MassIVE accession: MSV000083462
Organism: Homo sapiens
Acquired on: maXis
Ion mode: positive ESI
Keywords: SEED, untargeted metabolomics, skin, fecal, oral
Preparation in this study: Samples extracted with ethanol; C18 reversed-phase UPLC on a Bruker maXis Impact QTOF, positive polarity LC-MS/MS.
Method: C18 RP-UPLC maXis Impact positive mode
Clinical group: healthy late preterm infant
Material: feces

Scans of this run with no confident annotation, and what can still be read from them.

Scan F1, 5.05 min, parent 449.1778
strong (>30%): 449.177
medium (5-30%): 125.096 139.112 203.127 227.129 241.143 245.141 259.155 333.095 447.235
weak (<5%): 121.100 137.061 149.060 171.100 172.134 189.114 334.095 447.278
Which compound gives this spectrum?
Ion formula probably C21H30NaO9+. A better scan would help confirm this.
Fragment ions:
- m/z 449.177 C21H30NaO9+ precursor
- m/z 333.095 C15H18NaO7+ loss of C6H12O2
- m/z 259.155 C13H23O5+ loss of C8H7NaO4
- m/z 227.129 C12H19O4+
- m/z 203.127 C10H19O4+
- m/z 189.114 C9H17O4+
- m/z 149.060 C9H9O2+
- m/z 139.112 C9H15O+
- m/z 137.061 C8H9O2+
- m/z 125.096 C8H13O+

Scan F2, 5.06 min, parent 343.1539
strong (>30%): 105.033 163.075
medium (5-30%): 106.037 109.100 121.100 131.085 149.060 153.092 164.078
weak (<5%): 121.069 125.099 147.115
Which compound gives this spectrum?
Ion C20H23O5+, likely [M+H]+ of C20H22O5; structure open.
Possible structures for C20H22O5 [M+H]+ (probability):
- Di(propylene glycol) dibenzoate, CC(COCC(C)OC(=O)c1ccccc1)OC(=O)c1ccccc1 (0.30)
- 2-(2-benzoyloxypropoxy)propyl benzoate, CC(COC(=O)c1ccccc1)OCC(C)OC(=O)c1ccccc1 (0.16)
- 3-(3-benzoyloxypropoxy)propyl benzoate, O=C(OCCCOCCCOC(=O)c1ccccc1)c1ccccc1 (0.12)
- 2-(1-benzoyloxypropan-2-yloxy)propyl benzoate, CC(COC(=O)c1ccccc1)OC(C)COC(=O)c1ccccc1 (0.08)
- not listed (0.34)
Fragment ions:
- m/z 163.075 C10H11O2+ loss of C10H12O3
- m/z 153.092 C9H13O2+ loss of C11H10O3
- m/z 149.060 C9H9O2+ loss of C11H14O3
- m/z 131.085 C10H11+
- m/z 121.100 C9H13+
- m/z 105.033 C7H5O+

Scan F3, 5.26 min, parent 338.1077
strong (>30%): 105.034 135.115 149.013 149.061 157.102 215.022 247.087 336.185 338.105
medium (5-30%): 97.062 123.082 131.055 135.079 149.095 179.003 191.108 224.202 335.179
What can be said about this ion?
By mass alone: 157.102 C12H13+. Formula: undetermined. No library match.

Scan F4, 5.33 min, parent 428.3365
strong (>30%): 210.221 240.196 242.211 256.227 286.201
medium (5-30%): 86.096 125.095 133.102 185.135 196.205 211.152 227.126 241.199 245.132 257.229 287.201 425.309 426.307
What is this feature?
Ion formula probably C24H46NO5+. A better scan would help confirm this.
Possible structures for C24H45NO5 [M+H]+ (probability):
- CCC(C)C(NC(=O)CCCCCCCCCCCCCCCCC(=O)O)C(=O)O (in silico) (0.07)
- CC(C)CC(NC(=O)CCCCCCCCCCCCCCCCC(=O)O)C(=O)O (in silico) (0.03)
- not listed (0.90)
Fragment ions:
- m/z 286.201 C15H28NO4+ loss of C9H18O
- m/z 256.227 C15H30NO2+ loss of C9H16O3
- m/z 242.211 C14H28NO2+ loss of C10H18O3
- m/z 240.196 C14H26NO2+ loss of C10H20O3
- m/z 227.126 C12H19O4+
- m/z 210.221 C14H28N+
- m/z 196.205 C13H26N+
- m/z 133.102 C10H13+
- m/z 125.095 C8H13O+
- m/z 86.096 C5H12N+

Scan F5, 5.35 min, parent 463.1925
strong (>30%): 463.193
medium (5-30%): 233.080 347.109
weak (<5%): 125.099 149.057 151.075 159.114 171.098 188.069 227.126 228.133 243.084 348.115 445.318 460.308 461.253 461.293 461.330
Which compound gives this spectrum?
Ion formula probably C22H32NaO9+.
Fragment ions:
- m/z 463.193 C22H32NaO9+ precursor
- m/z 347.109 C16H20NaO7+ loss of C6H12O2
- m/z 243.084 C9H16NaO6+
- m/z 171.098 C7H16NaO3+
- m/z 151.075 C9H11O2+
- m/z 149.057 C7H10NaO2+

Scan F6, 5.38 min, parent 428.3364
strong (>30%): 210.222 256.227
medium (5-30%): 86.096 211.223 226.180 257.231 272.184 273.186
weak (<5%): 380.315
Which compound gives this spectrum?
Ion formula probably C24H46NO5+. A better scan would help confirm this.
Possible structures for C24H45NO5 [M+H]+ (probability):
- CCC(C)C(NC(=O)CCCCCCCCCCCCCCCCC(=O)O)C(=O)O (in silico) (0.07)
- CC(C)CC(NC(=O)CCCCCCCCCCCCCCCCC(=O)O)C(=O)O (in silico) (0.03)
- not listed (0.90)
Fragment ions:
- m/z 380.315 C23H42NO3+ loss of CH4O2
- m/z 272.184 C14H26NO4+ loss of C10H20O
- m/z 256.227 C15H30NO2+ loss of C9H16O3
- m/z 226.180 C13H24NO2+
- m/z 210.222 C14H28N+
- m/z 86.096 C5H12N+

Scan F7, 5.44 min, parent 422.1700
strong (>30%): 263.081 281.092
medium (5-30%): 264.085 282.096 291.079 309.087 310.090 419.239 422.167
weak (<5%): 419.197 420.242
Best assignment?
Ion C23H24N3O5+, likely [M+H]+ of C23H23N3O5; structure open.
Possible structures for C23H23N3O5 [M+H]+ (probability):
- CC(C)CC(NC(=O)c1cc2c([nH]c3ccccc32)c(-c2ccc(CO)o2)n1)C(=O)O (in silico) (0.11)
- CCC(C)C(NC(=O)c1cc2c([nH]c3ccccc32)c(-c2ccc(CO)o2)n1)C(=O)O (in silico) (0.08)
- not listed (0.81)
Fragment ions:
- m/z 422.167 C23H24N3O5+ precursor
- m/z 309.087 C17H13N2O4+ loss of C6H11NO
- m/z 281.092 C16H13N2O3+ loss of C7H11NO2
- m/z 263.081 C16H11N2O2+ loss of C7H13NO3

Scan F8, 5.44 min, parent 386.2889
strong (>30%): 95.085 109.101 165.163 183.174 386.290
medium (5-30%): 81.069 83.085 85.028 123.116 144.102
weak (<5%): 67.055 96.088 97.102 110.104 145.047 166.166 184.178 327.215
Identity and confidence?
Ion C21H40NO5+, likely [M+H]+ of C21H39NO5; structure open.
Fragment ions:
- m/z 386.290 C21H40NO5+ precursor
- m/z 327.215 C18H31O5+ loss of C3H9N
- m/z 183.174 C12H23O+
- m/z 165.163 C12H21+
- m/z 144.102 C7H14NO2+
- m/z 123.116 C9H15+
- m/z 109.101 C8H13+
- m/z 97.102 C7H13+
- m/z 95.085 C7H11+
- m/z 85.028 C4H5O2+
- m/z 83.085 C6H11+
- m/z 81.069 C6H9+
- m/z 67.055 C5H7+

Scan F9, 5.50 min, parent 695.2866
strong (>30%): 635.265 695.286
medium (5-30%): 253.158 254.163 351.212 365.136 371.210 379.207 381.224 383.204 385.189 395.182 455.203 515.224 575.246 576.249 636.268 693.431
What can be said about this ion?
Ion formula probably C32H48NaO15+.
Fragment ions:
- m/z 695.286 C32H48NaO15+ precursor
- m/z 635.265 C30H44NaO13+ loss of C2H4O2
- m/z 515.224 C26H36NaO9+ loss of C6H12O6
- m/z 455.203 C24H32NaO7+
- m/z 395.182 C22H28NaO5+
- m/z 385.189 C19H29O8+

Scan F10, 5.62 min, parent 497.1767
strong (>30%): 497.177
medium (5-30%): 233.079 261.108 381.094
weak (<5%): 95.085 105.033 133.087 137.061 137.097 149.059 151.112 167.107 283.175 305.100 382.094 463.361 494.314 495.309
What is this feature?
Ion C25H30NaO9+, likely [M+Na]+ of C25H30O9; structure open. A better scan would help confirm this.
Fragment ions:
- m/z 497.177 C25H30NaO9+ precursor
- m/z 381.094 C19H18NaO7+ loss of C6H12O2
- m/z 261.108 C13H18NaO4+
- m/z 167.107 C10H15O2+
- m/z 151.112 C10H15O+
- m/z 149.059 C9H9O2+
- m/z 137.097 C9H13O+
- m/z 137.061 C8H9O2+
- m/z 133.087 C6H13O3+
- m/z 105.033 C7H5O+
- m/z 95.085 C7H11+

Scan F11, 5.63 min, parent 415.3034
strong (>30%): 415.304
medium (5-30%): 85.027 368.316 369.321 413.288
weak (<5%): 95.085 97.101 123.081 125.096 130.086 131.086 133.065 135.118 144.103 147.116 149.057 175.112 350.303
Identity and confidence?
By mass alone: 144.103 C7H14NO2+, 135.118 C10H15+, 131.086 C10H11+, 123.081 C8H11O+, 97.101 C7H13+. Formula: undetermined. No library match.

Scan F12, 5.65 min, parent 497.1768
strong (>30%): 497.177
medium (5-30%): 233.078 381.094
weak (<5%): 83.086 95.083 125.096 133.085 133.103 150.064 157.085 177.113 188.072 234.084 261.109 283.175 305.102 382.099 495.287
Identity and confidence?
Ion C25H30NaO9+, likely [M+Na]+ of C25H30O9; structure open. Class: Benzene and substituted derivatives.
Fragment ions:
- m/z 497.177 C25H30NaO9+ precursor
- m/z 381.094 C19H18NaO7+ loss of C6H12O2
- m/z 261.109 C13H18NaO4+
- m/z 233.078 C11H14NaO4+
- m/z 177.113 C8H17O4+
- m/z 133.085 C6H13O3+
- m/z 125.096 C8H13O+
- m/z 83.086 C6H11+

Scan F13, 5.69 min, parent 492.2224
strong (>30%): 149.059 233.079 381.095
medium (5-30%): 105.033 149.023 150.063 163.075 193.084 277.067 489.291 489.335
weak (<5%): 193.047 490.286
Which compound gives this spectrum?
Ion C25H34NO9+, likely [M+NH4]+ of C25H30O9; structure open. Another ion of the same compound would help confirm this.
Fragment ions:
- m/z 163.075 C10H11O2+
- m/z 149.059 C9H9O2+
- m/z 149.023 C8H5O3+
- m/z 105.033 C7H5O+

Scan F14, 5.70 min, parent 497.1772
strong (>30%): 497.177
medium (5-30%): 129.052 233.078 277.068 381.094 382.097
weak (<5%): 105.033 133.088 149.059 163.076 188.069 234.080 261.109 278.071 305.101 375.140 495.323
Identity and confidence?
Ion C25H30NaO9+, likely [M+Na]+ of C25H30O9; structure open.
Fragment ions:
- m/z 497.177 C25H30NaO9+ precursor
- m/z 381.094 C19H18NaO7+ loss of C6H12O2
- m/z 375.140 C18H24NaO7+ loss of C7H6O2
- m/z 277.068 C12H14NaO6+
- m/z 261.109 C13H18NaO4+
- m/z 233.078 C11H14NaO4+
- m/z 163.076 C10H11O2+
- m/z 149.059 C9H9O2+
- m/z 129.052 C4H10NaO3+
- m/z 105.033 C7H5O+

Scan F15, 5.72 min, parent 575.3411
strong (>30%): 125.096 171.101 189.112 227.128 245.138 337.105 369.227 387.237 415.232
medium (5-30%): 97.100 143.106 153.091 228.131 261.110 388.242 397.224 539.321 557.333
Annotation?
Ion formula probably C29H51O11+.
Fragment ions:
- m/z 557.333 C29H49O10+ loss of H2O
- m/z 539.321 C29H47O9+ loss of 2 H2O
- m/z 415.232 C21H35O8+ loss of C8H16O3
- m/z 397.224 C21H33O7+ loss of C8H18O4
- m/z 387.237 C20H35O7+ loss of C9H16O4
- m/z 369.227 C20H33O6+
- m/z 261.110 C15H17O4+
- m/z 245.138 C12H21O5+
- m/z 227.128 C12H19O4+
- m/z 189.112 C9H17O4+
- m/z 171.101 C9H15O3+
- m/z 153.091 C9H13O2+
- m/z 143.106 C8H15O2+
- m/z 125.096 C8H13O+
- m/z 97.100 C7H13+

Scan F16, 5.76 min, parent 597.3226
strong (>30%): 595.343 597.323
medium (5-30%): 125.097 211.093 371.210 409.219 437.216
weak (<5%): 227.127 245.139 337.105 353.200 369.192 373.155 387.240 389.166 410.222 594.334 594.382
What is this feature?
Composition C29H50NaO11+; not identified further. A better scan would help confirm this.

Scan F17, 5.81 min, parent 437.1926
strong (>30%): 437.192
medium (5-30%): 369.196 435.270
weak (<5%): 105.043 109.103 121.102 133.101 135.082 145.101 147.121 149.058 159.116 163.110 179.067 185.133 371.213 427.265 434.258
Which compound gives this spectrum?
Ion formula probably C24H30NaO6+. A better scan would help confirm this.

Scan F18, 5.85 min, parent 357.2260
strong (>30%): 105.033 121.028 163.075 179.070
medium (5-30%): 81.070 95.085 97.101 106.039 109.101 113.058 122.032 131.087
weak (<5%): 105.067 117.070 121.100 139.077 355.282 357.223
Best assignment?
Ion formula probably C19H33O6+. The call may need more than this one scan.
Fragment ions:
- m/z 357.223 C19H33O6+ precursor
- m/z 179.070 C10H11O3+ loss of C9H22O3
- m/z 163.075 C10H11O2+ loss of C9H22O4
- m/z 131.087 C10H11+
- m/z 121.100 C9H13+
- m/z 121.028 C7H5O2+
- m/z 117.070 C9H9+
- m/z 109.101 C8H13+
- m/z 105.033 C7H5O+
- m/z 97.101 C7H13+
- m/z 95.085 C7H11+
- m/z 81.070 C6H9+

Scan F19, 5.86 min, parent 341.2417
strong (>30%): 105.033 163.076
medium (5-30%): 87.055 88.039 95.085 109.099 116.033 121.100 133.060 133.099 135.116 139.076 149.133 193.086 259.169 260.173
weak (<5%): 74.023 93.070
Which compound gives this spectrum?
By mass alone: 149.133 C11H17+, 116.033 C4H6NO3+, 95.085 C7H11+, 88.039 C3H6NO2+, 87.055 C3H7N2O+. Candidate ion formulas, none certain: C18H33N2O4+ (89% of fragment height). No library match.

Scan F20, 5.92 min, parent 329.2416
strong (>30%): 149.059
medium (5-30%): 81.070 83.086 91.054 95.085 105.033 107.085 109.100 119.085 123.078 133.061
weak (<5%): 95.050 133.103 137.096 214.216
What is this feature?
Tentatively 5-amino-2-(dodecanoylamino)-5-oxopentanoic acid, CCCCCCCCCCCC(=O)NC(CCC(N)=O)C(=O)O or a related isomer (C17H32N2O4, [M+H]+). The call may need more than this one scan.
Possible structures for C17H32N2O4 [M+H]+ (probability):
- 5-amino-2-(dodecanoylamino)-5-oxopentanoic acid, CCCCCCCCCCCC(=O)NC(CCC(N)=O)C(=O)O (0.38)
- not listed (0.62)
Fragment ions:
- m/z 214.216 C13H28NO+ loss of C4H5NO3
- m/z 149.059 C9H9O2+ loss of C8H24N2O2
- m/z 137.096 C9H13O+ loss of C8H20N2O3
- m/z 133.061 C4H9N2O3+ loss of C13H24O
- m/z 123.078 C3H11N2O3+
- m/z 119.085 C9H11+
- m/z 109.100 C8H13+
- m/z 107.085 C8H11+
- m/z 105.033 C7H5O+
- m/z 95.085 C7H11+
- m/z 95.050 C6H7O+
- m/z 91.054 C7H7+
- m/z 83.086 C6H11+
- m/z 81.070 C6H9+

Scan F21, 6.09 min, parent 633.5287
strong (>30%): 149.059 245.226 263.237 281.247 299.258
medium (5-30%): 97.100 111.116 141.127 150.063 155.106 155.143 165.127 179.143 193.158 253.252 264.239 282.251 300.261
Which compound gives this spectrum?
Ion formula probably C36H73O8+. A better scan would help confirm this.
Fragment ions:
- m/z 299.258 C18H35O3+
- m/z 281.247 C18H33O2+
- m/z 263.237 C18H31O+
- m/z 253.252 C17H33O+
- m/z 245.226 C18H29+
- m/z 193.158 C13H21O+
- m/z 179.143 C12H19O+
- m/z 165.127 C11H17O+
- m/z 155.143 C10H19O+
- m/z 155.106 C9H15O2+
- m/z 149.059 C9H9O2+
- m/z 141.127 C9H17O+
- m/z 111.116 C8H15+
- m/z 97.100 C7H13+

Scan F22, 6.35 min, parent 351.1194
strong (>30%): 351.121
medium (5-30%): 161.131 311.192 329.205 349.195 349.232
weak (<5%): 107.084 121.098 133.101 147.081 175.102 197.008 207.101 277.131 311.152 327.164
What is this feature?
Ion formula probably C21H19O5+. A better scan would help confirm this.

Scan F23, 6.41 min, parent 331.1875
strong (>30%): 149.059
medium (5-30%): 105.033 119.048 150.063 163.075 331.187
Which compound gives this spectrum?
[M+Na]+ of C18H28O4; best candidate, uncertain: 2-(2-heptoxyethoxy)ethyl benzoate, CCCCCCCOCCOCCOC(=O)c1ccccc1.
Possible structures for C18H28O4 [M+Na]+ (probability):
- 2-(2-heptoxyethoxy)ethyl benzoate, CCCCCCCOCCOCCOC(=O)c1ccccc1 (0.58)
- not listed (0.42)
Fragment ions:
- m/z 331.187 C18H28NaO4+ precursor
- m/z 163.075 C10H11O2+ loss of C8H17NaO2
- m/z 149.059 C9H9O2+ loss of C9H19NaO2
- m/z 105.033 C7H5O+

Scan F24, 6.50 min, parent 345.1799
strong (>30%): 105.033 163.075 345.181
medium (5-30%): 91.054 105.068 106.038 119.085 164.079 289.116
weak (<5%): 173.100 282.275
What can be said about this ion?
Ion C15H31NaO5P+, likely [M+Na]+ of C15H31O5P; structure open. A better scan would help confirm this.
Possible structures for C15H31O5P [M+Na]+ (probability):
- butyl 3-dibutoxyphosphorylpropanoate, CCCCOC(=O)CCP(=O)(OCCCC)OCCCC (0.33)
- butyl 2-dibutoxyphosphorylpropanoate, CCCCOC(=O)C(C)P(=O)(OCCCC)OCCCC (0.05)
- not listed (0.62)
Fragment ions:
- m/z 345.181 C15H31NaO5P+ precursor
- m/z 289.116 C11H23NaO5P+ loss of C4H8
- m/z 163.075 C10H11O2+ loss of C5H20NaO3P
- m/z 105.033 C7H5O+
- m/z 91.054 C7H7+

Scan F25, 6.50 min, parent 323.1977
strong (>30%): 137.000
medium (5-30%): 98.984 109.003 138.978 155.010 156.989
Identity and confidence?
[M+H]+ of C15H31O5P; best candidate, uncertain: butyl 3-dibutoxyphosphorylpropanoate, CCCCOC(=O)CCP(=O)(OCCCC)OCCCC.
Possible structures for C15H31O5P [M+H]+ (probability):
- butyl 3-dibutoxyphosphorylpropanoate, CCCCOC(=O)CCP(=O)(OCCCC)OCCCC (0.69)
- not listed (0.31)
Fragment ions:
- m/z 155.010 C3H8O5P+ loss of C12H24
- m/z 138.978 C2H4O5P+ loss of C13H28
- m/z 137.000 C3H6O4P+ loss of C12H26O
- m/z 98.984 H4O4P+
